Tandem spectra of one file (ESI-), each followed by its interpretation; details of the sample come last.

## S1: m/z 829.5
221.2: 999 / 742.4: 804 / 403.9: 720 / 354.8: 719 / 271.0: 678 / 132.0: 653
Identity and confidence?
Tentative composition C42H69O16-. A better scan would help confirm this.

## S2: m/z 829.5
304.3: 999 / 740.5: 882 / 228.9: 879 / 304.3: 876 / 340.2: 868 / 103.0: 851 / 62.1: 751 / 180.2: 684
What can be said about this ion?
Tentative composition C42H69O16-. A better scan would help confirm this.

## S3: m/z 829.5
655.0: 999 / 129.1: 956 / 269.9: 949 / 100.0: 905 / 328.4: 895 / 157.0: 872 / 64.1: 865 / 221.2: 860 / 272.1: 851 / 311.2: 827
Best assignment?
Tentative composition C42H69O16-. A better scan would help confirm this.

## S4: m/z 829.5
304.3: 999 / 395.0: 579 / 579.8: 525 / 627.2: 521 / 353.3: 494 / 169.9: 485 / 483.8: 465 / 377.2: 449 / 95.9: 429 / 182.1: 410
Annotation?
Tentative composition C42H69O16-. A better scan would help confirm this.

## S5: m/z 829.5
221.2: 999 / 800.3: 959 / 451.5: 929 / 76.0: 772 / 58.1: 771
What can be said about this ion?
Tentative composition C42H69O16-. A better scan would help confirm this.

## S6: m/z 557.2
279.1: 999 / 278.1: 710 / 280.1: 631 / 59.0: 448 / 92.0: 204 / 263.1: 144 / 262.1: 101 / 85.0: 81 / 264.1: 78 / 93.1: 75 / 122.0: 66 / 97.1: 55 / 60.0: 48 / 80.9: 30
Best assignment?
Ion C33H34FN2O5-, likely [M-H]- of C33H35FN2O5; structure open.

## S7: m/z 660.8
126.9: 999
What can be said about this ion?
Reads as inorganic or metal-containing ion. Estimated probability 0.80.

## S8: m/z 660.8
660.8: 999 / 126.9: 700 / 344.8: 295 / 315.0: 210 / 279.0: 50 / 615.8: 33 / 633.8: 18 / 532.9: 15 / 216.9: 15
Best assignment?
Reads as inorganic or metal-containing ion. Estimated probability 0.80.

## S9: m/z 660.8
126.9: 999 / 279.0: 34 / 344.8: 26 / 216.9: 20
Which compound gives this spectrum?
Reads as inorganic or metal-containing ion. Estimated probability 0.80.

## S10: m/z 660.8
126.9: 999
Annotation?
Reads as inorganic or metal-containing ion. A better scan would help confirm this. Estimated probability 0.78.

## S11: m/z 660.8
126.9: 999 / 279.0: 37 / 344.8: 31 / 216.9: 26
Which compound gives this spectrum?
Reads as inorganic or metal-containing ion. Estimated probability 0.80.

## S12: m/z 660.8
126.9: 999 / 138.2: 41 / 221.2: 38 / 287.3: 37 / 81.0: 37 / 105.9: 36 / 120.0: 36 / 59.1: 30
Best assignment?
Reads as inorganic or metal-containing ion. A better scan would help confirm this. Estimated probability 0.78.

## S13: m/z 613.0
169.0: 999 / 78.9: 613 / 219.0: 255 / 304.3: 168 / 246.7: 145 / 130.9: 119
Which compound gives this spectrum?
Tentative composition C28H13Cl4N2O6-. A better scan would help confirm this.

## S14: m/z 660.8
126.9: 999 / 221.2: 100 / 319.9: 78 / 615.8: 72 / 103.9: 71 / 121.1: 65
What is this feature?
Reads as inorganic or metal-containing ion. Estimated probability 0.65.

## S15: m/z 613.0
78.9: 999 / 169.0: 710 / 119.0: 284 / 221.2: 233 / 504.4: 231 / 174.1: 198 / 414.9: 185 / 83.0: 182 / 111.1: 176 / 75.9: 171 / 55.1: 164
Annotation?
Tentative composition C28H13Cl4N2O6-. A better scan would help confirm this.

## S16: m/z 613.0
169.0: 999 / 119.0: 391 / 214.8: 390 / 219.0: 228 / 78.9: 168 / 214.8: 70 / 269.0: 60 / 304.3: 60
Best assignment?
Tentative composition C28H13Cl4N2O6-. A better scan would help confirm this. Estimated probability 0.81.

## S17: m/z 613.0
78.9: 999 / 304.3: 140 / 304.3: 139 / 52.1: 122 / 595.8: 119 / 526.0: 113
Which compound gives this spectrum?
Tentative composition C28H13Cl4N2O6-. A better scan would help confirm this.

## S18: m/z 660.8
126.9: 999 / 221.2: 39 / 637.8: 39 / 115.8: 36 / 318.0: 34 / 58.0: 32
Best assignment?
Reads as inorganic or metal-containing ion. Estimated probability 0.65.

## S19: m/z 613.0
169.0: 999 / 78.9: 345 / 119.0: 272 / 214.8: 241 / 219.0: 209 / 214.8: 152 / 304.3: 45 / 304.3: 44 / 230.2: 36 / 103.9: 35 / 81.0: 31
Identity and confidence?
Tentative composition C28H13Cl4N2O6-. A better scan would help confirm this. Estimated probability 0.81.

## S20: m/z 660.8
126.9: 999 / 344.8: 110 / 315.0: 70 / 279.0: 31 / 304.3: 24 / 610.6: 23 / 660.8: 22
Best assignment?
Reads as inorganic or metal-containing ion. Estimated probability 0.80.

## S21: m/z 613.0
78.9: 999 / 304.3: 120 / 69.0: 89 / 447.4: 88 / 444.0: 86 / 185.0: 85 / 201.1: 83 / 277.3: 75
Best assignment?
Tentative composition C28H13Cl4N2O6-. A better scan would help confirm this.

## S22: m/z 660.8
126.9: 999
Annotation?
Reads as inorganic or metal-containing ion. A better scan would help confirm this. Estimated probability 0.78.

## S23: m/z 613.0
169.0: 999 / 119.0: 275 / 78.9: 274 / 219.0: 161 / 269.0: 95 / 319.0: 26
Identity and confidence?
Tentative composition C28H13Cl4N2O6-. A better scan would help confirm this. Estimated probability 0.81.

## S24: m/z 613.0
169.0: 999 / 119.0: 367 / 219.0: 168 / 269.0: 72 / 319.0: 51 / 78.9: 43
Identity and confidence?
Tentative composition C28H13Cl4N2O6-. A better scan would help confirm this. Estimated probability 0.81.

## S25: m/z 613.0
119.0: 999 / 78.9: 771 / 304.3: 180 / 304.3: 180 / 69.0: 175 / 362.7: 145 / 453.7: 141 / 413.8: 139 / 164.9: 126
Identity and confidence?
Tentative composition C28H13Cl4N2O6-. A better scan would help confirm this.

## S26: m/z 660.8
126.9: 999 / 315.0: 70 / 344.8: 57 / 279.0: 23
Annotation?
Reads as inorganic or metal-containing ion. Estimated probability 0.80.

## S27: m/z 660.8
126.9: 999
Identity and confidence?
Reads as inorganic or metal-containing ion. Estimated probability 0.80.

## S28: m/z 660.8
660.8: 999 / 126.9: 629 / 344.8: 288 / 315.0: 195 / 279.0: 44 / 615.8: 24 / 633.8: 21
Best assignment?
Reads as inorganic or metal-containing ion. Estimated probability 0.80.

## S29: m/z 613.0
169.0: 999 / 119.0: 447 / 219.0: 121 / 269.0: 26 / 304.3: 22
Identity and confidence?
Tentative composition C28H13Cl4N2O6-. A better scan would help confirm this. Estimated probability 0.81.
